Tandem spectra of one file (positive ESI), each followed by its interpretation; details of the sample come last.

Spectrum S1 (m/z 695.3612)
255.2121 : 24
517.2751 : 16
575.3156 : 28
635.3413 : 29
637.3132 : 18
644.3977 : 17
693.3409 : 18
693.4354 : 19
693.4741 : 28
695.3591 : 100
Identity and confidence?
Ion formula probably C36H55O13+. A better scan would help confirm this. Elutes at 6.1 min.

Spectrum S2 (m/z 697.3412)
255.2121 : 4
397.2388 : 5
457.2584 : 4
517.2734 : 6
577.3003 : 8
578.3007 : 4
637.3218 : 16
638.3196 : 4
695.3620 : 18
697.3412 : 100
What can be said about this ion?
Ion formula probably C33H54NaO14+. A better scan would help confirm this. Elutes at 6.1 min.
Fragment ions: 697.3412: C33H54NaO14+ precursor; 517.2734: C27H42NaO8+

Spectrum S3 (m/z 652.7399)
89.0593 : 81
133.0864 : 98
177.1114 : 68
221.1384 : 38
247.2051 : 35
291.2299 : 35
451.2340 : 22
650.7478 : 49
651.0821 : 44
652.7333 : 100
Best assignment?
Small ions: 89.0593 C4H9O2+. Elutes at 6.2 min.

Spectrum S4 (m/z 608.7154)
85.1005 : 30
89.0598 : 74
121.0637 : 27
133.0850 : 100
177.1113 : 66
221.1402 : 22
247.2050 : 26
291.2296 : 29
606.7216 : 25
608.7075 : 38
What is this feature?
Small ions: 89.0598 C4H9O2+, 85.1005 C6H13+. Elutes at 6.2 min.

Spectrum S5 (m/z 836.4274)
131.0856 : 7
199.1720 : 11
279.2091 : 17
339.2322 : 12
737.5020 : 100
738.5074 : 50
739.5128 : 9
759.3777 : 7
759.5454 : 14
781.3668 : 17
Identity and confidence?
Ion formula probably C39H66NO18+. This ion alone may not settle the call. Some main peaks are unassigned, so the spectrum may be mixed. Elutes at 6.0 min.

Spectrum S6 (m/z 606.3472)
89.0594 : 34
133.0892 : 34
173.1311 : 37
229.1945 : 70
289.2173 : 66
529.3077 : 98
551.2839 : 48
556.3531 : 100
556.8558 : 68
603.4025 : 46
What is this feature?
Ion formula probably C29H52NO12+. A better scan would help confirm this. Elutes at 6.0 min.
Fragment ions: 289.2173: C19H29O2+; 229.1945: C17H25+; 173.1311: C13H17+; 89.0594: C4H9O2+

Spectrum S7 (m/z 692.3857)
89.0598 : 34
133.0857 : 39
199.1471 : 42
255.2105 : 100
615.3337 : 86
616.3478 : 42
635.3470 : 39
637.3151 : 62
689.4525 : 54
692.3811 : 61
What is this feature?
Ion formula probably C33H58NO14+. A better scan would help confirm this. Elutes at 6.1 min.
Fragment ions: 692.3811: C33H58NO14+ precursor; 635.3470: C30H53NO13+•; 616.3478: C31H52O12+•; 615.3337: C31H51O12+; 255.2105: C19H27+; 199.1471: C15H19+; 89.0598: C4H9O2+

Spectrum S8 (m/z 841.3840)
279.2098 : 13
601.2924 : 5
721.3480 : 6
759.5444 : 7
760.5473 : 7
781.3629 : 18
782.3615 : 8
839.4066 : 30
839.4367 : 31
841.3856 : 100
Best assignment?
Ion formula probably C41H54N8NaO10+. A better scan would help confirm this. Elutes at 6.1 min.

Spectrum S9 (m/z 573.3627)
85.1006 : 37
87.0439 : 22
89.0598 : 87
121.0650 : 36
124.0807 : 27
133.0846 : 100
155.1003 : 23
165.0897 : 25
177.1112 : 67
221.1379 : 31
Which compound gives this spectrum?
Likely formula C30H52O10 ([M+H]+, ion C30H53O10+). Elutes at 6.2 min.
Fragment ions: 221.1379: C10H21O5+; 165.0897: C10H13O2+; 121.0650: C8H9O+; 89.0598: C4H9O2+; 87.0439: C4H7O2+; 85.1006: C6H13+

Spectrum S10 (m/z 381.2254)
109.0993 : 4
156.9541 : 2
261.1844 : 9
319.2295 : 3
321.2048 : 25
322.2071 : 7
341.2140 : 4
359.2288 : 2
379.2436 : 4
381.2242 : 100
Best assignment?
Ion formula probably C19H34NaO6+. A better scan would help confirm this. Elutes at 6.1 min.
Fragment ions: 381.2242: C19H34NaO6+ precursor; 261.1844: C17H25O2+

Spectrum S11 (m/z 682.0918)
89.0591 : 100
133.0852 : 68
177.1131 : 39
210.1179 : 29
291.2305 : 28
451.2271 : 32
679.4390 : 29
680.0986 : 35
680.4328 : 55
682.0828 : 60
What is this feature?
Small ions: 89.0591 C4H9O2+. Elutes at 6.2 min.

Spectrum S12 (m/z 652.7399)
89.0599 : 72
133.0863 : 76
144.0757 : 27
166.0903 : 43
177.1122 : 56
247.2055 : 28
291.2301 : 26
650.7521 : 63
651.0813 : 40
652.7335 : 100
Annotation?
Small ions: 144.0757 C5H10N3O2+, 89.0599 C4H9O2+. Elutes at 6.2 min.

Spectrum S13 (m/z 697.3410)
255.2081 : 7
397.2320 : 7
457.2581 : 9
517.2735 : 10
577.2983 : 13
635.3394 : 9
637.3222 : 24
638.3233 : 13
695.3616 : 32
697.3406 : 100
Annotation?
Ion formula probably C33H54NaO14+. A better scan would help confirm this. Elutes at 6.1 min.
Fragment ions: 697.3406: C33H54NaO14+ precursor; 638.3233: C31H51NaO12+•; 635.3394: C32H52NaO11+; 517.2735: C27H42NaO8+; 397.2320: C23H34NaO4+

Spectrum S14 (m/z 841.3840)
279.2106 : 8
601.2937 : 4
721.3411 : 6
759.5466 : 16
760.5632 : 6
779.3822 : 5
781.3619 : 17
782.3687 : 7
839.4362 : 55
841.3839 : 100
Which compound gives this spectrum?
Ion formula probably C41H54N8NaO10+. A better scan would help confirm this. Elutes at 6.0 min.

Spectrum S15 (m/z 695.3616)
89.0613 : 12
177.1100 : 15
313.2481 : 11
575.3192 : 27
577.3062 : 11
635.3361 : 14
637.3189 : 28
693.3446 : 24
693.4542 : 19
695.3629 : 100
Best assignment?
Ion formula probably C36H55O13+. A better scan would help confirm this. Elutes at 6.0 min.

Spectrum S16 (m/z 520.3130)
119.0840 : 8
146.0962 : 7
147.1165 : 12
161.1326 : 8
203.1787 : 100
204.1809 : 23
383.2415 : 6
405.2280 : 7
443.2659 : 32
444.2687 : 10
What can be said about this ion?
Ion formula probably C25H46NO10+. Elutes at 6.1 min.
Fragment ions: 405.2280: C23H33O6+; 383.2415: C21H35O6+; 203.1787: C15H23+; 161.1326: C12H17+; 147.1165: C11H15+

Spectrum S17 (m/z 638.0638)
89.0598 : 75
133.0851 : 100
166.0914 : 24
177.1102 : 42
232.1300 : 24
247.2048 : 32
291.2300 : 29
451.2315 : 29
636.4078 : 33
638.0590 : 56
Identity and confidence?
Small ions: 89.0598 C4H9O2+. Elutes at 6.2 min.

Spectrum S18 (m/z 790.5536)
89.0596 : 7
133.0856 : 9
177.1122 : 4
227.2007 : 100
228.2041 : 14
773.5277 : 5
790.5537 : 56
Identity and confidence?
[M+NH4]+ of C38H76O15; probably CCCCCCCCCCCC(=O)OCCOCCOCCOCCOCCOCCOCCOCCOCCOCCOCCOCCOCCO or a near isomer. Class: Fatty Acyls. Elutes at 6.3 min.
Structure candidates for C38H76O15 [M+NH4]+, most likely first: CCCCCCCCCCCC(=O)OCCOCCOCCOCCOCCOCCOCCOCCOCCOCCOCCOCCOCCO: 0.74; not listed: 0.26
Fragment ions: 790.5537: C38H80NO15+ precursor; 773.5277: C38H77O15+; 227.2007: C14H27O2+; 89.0596: C4H9O2+

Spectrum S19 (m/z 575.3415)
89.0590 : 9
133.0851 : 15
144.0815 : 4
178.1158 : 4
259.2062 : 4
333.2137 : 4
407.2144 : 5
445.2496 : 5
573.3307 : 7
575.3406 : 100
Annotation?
Ion formula probably C29H51O11+. A better scan would help confirm this. Elutes at 6.1 min.

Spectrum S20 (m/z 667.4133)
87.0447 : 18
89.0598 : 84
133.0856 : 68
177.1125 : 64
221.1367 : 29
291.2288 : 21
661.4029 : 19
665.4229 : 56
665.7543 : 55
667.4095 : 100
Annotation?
Small ions: 89.0598 C4H9O2+, 87.0447 C4H7O2+. Elutes at 6.2 min.

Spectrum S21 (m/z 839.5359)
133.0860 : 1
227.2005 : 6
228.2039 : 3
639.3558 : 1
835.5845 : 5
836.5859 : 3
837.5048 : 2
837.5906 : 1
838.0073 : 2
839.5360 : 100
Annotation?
Tentatively CCCCCCCCCCCC(=O)OCCOCCOCCOCCOCCOCCOCCOCCOCCOCCOCCOCCOCCOCCO or a related isomer (C40H80O16, [M+Na]+). Elutes at 6.2 min.

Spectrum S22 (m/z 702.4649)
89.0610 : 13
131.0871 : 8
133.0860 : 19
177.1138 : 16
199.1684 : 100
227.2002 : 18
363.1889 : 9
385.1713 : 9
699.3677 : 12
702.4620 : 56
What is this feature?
Ion formula probably C33H68NO14+. A better scan would help confirm this. Elutes at 6.1 min.
Fragment ions: 702.4620: C33H68NO14+ precursor; 385.1713: C15H29O11+; 227.2002: C14H27O2+; 199.1684: C12H23O2+

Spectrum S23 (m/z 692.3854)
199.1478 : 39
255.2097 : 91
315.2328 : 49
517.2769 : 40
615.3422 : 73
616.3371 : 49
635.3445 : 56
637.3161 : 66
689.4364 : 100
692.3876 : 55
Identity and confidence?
Ion formula probably C33H58NO14+. A better scan would help confirm this. Elutes at 6.1 min.
Fragment ions: 692.3876: C33H58NO14+ precursor; 315.2328: C21H31O2+; 255.2097: C19H27+; 199.1478: C15H19+

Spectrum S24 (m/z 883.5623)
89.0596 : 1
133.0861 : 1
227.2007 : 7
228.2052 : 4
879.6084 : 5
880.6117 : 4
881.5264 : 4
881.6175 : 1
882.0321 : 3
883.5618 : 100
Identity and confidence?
Tentatively CCCCCCCCCCCC(=O)OCCOCCOCCOCCOCCOCCOCCOCCOCCOCCOCCOCCOCCOCCOCCO or a related isomer (C42H84O17, [M+Na]+). Elutes at 6.2 min.

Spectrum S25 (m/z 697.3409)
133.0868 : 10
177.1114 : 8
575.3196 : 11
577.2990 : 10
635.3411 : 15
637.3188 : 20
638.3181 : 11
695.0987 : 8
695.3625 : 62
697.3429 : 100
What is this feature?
Ion formula probably C33H54NaO14+. A better scan would help confirm this. Elutes at 6.1 min.

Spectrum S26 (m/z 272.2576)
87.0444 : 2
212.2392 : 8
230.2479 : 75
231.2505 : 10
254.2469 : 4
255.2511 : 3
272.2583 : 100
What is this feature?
Ion formula C16H34NO2+; adduct and structure open. A better scan would help confirm this. Elutes at 6.1 min.
Fragment ions: 272.2583: C16H34NO2+ precursor; 254.2469: C16H32NO+; 230.2479: C14H32NO+

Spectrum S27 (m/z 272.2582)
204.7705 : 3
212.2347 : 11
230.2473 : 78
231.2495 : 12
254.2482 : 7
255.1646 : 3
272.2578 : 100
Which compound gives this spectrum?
Ion formula C16H34NO2+; adduct and structure open. A better scan would help confirm this. Elutes at 6.1 min.
Fragment ions: 272.2578: C16H34NO2+ precursor; 254.2482: C16H32NO+; 230.2473: C14H32NO+

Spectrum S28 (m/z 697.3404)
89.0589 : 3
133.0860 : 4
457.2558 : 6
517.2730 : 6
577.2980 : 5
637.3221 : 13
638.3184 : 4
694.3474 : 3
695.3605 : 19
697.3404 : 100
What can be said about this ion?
Ion formula probably C33H54NaO14+. A better scan would help confirm this. Elutes at 6.1 min.
Fragment ions: 697.3404: C33H54NaO14+ precursor; 517.2730: C27H42NaO8+; 457.2558: C25H38NaO6+; 89.0589: C4H9O2+

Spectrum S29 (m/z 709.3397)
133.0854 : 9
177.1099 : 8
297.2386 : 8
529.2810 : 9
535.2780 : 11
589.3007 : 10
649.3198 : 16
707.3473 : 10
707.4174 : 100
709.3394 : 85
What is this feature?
Ion formula probably C34H54NaO14+. A better scan would help confirm this. Elutes at 6.1 min.

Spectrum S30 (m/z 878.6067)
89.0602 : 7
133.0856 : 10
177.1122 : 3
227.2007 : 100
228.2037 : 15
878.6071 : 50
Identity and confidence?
[M+NH4]+ of C42H84O17; probably CCCCCCCCCCCC(=O)OCCOCCOCCOCCOCCOCCOCCOCCOCCOCCOCCOCCOCCOCCOCCO or a near isomer. Class: Fatty Acyls. Elutes at 6.3 min.
Structure candidates for C42H84O17 [M+NH4]+, most likely first: CCCCCCCCCCCC(=O)OCCOCCOCCOCCOCCOCCOCCOCCOCCOCCOCCOCCOCCOCCOCCO: 0.76; not listed: 0.24
Fragment ions: 878.6071: C42H88NO17+ precursor; 227.2007: C14H27O2+; 89.0602: C4H9O2+

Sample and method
Sample origin: Homo sapiens
Instrument: maXis
Study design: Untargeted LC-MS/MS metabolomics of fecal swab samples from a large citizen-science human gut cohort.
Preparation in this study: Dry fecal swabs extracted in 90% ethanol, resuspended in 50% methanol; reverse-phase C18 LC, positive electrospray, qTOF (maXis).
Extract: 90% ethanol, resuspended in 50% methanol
Material: feces
Data set: AmericanGut3K dataset
Tags: Fecal
MassIVE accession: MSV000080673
